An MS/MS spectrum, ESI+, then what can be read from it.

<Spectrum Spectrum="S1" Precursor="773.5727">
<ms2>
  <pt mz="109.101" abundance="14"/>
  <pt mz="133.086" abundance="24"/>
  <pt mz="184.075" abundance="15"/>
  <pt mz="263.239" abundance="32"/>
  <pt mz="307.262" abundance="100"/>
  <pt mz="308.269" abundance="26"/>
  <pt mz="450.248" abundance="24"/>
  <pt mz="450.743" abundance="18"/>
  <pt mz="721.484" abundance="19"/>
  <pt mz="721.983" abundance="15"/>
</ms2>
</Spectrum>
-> Small ions: 109.101 C8H13+. No confident formula. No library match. It comes off at 11.2 min.

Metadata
MS platform: maXis
Method: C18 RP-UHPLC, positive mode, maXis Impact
Run type: blank
Study: GFOP - Food - Plate15 grain
Keywords: Global FoodOmics, GFOP, food, grain, metabolome, microbiome
MassIVE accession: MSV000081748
